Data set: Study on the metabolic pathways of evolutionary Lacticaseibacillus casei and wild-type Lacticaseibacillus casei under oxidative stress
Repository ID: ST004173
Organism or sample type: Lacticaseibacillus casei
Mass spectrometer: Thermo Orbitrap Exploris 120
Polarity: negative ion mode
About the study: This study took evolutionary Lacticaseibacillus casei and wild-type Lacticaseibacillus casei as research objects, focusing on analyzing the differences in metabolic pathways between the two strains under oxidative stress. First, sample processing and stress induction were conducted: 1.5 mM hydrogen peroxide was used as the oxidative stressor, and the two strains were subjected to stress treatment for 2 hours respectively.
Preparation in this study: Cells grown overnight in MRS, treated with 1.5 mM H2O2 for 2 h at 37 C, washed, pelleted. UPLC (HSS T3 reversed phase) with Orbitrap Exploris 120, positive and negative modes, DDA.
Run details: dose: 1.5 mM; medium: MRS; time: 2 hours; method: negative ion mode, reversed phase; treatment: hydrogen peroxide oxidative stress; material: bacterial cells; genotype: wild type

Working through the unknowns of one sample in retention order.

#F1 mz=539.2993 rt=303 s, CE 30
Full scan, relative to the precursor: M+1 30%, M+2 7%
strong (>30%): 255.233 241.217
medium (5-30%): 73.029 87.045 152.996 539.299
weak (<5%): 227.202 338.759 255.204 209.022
Likely formula C25H49O10P ([M-H]-, ion C25H48O10P-). Likely class: Glycerophospholipids.

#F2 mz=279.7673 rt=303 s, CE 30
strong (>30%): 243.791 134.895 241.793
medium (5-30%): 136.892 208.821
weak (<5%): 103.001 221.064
Reads as inorganic or metal-containing ion.

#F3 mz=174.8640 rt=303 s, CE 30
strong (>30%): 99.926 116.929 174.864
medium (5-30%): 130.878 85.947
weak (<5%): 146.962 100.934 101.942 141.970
Reads as inorganic or metal-containing ion.

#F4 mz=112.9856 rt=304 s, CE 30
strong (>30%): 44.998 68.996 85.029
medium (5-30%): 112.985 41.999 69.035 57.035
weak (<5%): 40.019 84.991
Neutral losses: CO2 to 68.996. The ion is C2F3O2-.

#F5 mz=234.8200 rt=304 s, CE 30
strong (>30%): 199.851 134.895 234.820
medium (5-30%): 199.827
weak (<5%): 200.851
Reads as inorganic or metal-containing ion.

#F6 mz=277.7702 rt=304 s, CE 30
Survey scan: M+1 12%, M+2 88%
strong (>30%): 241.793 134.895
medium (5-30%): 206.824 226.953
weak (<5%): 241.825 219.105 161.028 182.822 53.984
Reads as inorganic or metal-containing ion.

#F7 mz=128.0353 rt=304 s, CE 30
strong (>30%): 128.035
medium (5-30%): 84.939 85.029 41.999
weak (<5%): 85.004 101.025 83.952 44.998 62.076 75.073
Neutral losses: HNCO to 85.029. The ion is C5H6NO3-.

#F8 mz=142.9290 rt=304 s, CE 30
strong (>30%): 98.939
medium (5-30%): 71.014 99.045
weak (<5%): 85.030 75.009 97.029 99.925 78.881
Reads as inorganic or metal-containing ion.

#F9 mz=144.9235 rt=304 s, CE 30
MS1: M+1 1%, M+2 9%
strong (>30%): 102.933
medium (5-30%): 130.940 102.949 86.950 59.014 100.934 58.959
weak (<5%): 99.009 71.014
Reads as inorganic or metal-containing ion.

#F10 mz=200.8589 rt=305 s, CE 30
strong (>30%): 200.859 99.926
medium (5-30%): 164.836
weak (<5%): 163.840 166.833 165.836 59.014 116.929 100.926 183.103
Reads as inorganic or metal-containing ion.

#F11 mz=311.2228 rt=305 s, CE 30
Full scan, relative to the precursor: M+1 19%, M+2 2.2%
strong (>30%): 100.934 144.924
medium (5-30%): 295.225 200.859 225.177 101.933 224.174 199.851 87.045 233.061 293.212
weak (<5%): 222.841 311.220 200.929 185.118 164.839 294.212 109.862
The ion is C18H31O4-. A better scan would help confirm this. Some main peaks are unassigned, so the spectrum may be mixed.

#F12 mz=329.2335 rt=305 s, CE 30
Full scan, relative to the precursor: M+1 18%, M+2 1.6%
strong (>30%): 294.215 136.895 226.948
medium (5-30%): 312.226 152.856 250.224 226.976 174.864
The ion is C18H33O5-. A better scan would help confirm this. Some main peaks are unassigned, so the spectrum may be mixed.

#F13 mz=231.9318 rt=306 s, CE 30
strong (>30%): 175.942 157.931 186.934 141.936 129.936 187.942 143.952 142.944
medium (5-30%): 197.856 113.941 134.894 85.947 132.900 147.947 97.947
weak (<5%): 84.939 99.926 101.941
Reads as inorganic or metal-containing ion.

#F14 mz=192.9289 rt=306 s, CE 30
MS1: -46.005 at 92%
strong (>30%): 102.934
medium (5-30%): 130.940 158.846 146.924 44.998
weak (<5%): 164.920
Reads as inorganic or metal-containing ion.

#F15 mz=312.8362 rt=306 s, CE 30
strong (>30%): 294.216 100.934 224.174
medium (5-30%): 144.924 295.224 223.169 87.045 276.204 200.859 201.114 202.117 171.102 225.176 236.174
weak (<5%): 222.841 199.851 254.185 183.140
Reads as inorganic or metal-containing ion. A better scan would help confirm this. The spectrum may be mixed.

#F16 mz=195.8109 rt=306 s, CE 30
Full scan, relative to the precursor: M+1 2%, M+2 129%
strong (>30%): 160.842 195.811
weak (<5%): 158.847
Reads as inorganic or metal-containing ion. A better scan would help confirm this.

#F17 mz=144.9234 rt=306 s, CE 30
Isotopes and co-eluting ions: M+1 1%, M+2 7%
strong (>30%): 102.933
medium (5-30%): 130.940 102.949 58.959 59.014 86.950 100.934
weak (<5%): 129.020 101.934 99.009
Reads as inorganic or metal-containing ion.

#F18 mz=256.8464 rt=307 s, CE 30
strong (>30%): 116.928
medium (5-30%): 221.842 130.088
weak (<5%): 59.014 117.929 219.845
Reads as inorganic or metal-containing ion.

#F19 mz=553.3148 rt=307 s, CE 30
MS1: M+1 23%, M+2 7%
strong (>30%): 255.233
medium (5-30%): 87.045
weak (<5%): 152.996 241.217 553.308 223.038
Best ion formula, uncertain: C26H50O10P-.

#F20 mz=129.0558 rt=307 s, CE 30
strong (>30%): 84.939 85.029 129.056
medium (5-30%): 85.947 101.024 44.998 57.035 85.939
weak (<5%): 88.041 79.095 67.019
The ion is C6H9O3-. The spectrum may be mixed.

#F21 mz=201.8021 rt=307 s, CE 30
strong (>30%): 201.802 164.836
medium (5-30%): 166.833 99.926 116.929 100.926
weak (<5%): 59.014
Reads as inorganic or metal-containing ion.

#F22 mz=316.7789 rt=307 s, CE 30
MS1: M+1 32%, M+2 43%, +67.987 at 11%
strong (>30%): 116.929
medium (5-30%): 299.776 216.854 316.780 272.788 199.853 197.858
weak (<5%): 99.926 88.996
Reads as inorganic or metal-containing ion.

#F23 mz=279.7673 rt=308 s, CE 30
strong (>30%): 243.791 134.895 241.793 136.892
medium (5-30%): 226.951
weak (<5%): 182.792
Reads as inorganic or metal-containing ion.

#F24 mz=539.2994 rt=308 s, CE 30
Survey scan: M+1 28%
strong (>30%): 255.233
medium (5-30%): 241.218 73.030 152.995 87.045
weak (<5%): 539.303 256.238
Likely formula C25H49O10P ([M-H]-, ion C25H48O10P-). Likely class: Glycerophospholipids.

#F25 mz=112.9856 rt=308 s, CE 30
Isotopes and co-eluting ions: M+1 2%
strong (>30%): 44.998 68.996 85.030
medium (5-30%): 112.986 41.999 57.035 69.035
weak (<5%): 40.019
Neutral losses: CO2 to 68.996. The ion is C2F3O2-.
